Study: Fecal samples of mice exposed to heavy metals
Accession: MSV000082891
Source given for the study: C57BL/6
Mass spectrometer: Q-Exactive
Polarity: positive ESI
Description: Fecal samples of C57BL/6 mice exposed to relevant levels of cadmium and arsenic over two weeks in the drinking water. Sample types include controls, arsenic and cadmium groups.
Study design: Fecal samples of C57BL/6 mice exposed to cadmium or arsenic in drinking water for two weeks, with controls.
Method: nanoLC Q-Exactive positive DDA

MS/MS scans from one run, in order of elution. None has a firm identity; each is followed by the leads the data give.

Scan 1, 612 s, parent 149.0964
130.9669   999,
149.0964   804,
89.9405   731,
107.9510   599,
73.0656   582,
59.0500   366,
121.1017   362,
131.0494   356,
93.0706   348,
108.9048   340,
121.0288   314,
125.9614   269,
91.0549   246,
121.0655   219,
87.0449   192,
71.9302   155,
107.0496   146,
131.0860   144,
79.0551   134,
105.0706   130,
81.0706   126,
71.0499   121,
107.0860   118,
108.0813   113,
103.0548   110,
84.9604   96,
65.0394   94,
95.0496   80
The ion is C10H13O+.

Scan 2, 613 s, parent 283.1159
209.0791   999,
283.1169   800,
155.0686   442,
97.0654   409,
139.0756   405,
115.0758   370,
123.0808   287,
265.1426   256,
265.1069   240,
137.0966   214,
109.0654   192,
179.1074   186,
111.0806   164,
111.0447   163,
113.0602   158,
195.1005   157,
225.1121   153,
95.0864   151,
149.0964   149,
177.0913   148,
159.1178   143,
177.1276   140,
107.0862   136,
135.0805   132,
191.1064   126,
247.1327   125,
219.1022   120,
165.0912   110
Best ion formula, uncertain: C12H20NaO6+. Confidence 0.84.
Annotated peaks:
283.1169 precursor
265.1069 C12H18NaO5+ loss of H2O
225.1121 C10H18NaO4+ loss of C2H2O2
209.0791 C9H14NaO4+ loss of C3H6O2
195.1005 C9H16NaO3+ loss of C3H4O3
191.1064 C10H16NaO2+ loss of C2H4O4
179.1074 C11H15O2+
177.0913 C11H13O2+
165.0912 C10H13O2+
155.0686 C6H12NaO3+
149.0964 C10H13O+
139.0756 C8H11O2+
137.0966 C9H13O+
135.0805 C9H11O+
115.0758 C6H11O2+
113.0602 C6H9O2+
111.0806 C7H11O+
111.0447 C6H7O2+
109.0654 C7H9O+
107.0862 C8H11+
97.0654 C6H9O+
95.0864 C7H11+
Ranked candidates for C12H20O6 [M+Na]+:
0.19 1-[2,3-bis(2-oxopropoxy)propoxy]propan-2-one, CC(=O)COCC(COCC(C)=O)OCC(C)=O
0.10 1,2,3-tripropanoylglycerol, CCC(=O)OCC(COC(=O)CC)OC(=O)CC
0.04 CC(=O)OC1C(CO)OC(C)C(C)C1OC(C)=O
0.67 none of these

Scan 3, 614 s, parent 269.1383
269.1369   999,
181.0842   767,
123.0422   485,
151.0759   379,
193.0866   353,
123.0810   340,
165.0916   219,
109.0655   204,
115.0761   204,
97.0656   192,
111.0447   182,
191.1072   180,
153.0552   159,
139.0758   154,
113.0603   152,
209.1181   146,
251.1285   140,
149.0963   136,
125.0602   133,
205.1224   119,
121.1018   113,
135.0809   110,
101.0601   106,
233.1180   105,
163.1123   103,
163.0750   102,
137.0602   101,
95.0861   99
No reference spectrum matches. No confident formula. Neutral losses: H2O to 251.1285, 2 H2O to 233.1180, C2H4O2 to 209.1181, CH2O2 + H2O to 205.1224. Low-mass fragments fit 121.1018 C9H13+, 115.0761 C6H11O2+, 109.0655 C7H9O+, 97.0656 C6H9O+, 95.0861 C7H11+.
